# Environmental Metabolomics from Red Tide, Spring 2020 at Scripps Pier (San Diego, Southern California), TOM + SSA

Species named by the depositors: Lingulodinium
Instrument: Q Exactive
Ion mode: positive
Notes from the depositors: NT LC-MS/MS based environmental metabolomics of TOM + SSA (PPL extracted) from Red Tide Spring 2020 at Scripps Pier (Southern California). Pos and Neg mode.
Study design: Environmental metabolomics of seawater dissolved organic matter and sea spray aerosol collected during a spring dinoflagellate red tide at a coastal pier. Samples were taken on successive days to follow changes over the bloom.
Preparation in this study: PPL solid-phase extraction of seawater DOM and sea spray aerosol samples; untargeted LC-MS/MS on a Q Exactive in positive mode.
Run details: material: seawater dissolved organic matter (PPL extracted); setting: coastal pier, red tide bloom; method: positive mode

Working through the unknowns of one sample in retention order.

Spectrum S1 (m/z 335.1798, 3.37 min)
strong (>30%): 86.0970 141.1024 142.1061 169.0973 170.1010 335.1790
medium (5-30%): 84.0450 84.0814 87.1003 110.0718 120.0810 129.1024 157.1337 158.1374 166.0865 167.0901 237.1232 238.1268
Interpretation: Tentatively Pro-Ala-Phe, CC(NC(=O)C1CCCN1)C(=O)NC(Cc1ccccc1)C(=O)O or a related isomer (C17H23N3O4, [M+H]+). What was isolated is the M+1 isotope of that ion.

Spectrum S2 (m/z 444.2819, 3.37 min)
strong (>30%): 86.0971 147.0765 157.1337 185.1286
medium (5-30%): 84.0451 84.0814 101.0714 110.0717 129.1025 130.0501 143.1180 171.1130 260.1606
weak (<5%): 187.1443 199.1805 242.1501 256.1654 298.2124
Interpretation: Ion formula probably C20H38N5O6+.
Assigned peaks: 84.0451 C4H6NO+; 84.0814 C5H10N+; 86.0971 C5H12N+; 101.0714 C4H9N2O+; 110.0717 C5H8N3+; 129.1025 C6H13N2O+; 130.0501 C5H8NO3+; 143.1180 C7H15N2O+; 147.0765 C5H11N2O3+; 157.1337 C8H17N2O+; 171.1130 C8H15N2O2+; 185.1286 C9H17N2O2+; 187.1443 C9H19N2O2+; 199.1805 C11H23N2O+; 242.1501 C11H20N3O3+; 256.1654 C12H22N3O3+; 260.1606 C11H22N3O4+; 298.2124 C15H28N3O3+

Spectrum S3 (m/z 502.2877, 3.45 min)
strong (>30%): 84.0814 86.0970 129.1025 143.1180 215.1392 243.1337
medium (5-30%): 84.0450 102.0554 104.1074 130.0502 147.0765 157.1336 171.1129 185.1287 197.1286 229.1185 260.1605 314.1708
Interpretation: Ion formula probably C22H40N5O8+.
Assigned peaks: 84.0450 C4H6NO+; 84.0814 C5H10N+; 86.0970 C5H12N+; 102.0554 C4H8NO2+; 104.1074 C5H14NO+; 129.1025 C6H13N2O+; 130.0502 C5H8NO3+; 143.1180 C7H15N2O+; 147.0765 C5H11N2O3+; 157.1336 C8H17N2O+; 171.1129 C8H15N2O2+; 185.1287 C9H17N2O2+; 197.1286 C10H17N2O2+; 215.1392 C10H19N2O3+; 229.1185 C10H17N2O4+; 243.1337 C11H19N2O4+; 260.1605 C11H22N3O4+; 314.1708 C14H24N3O5+
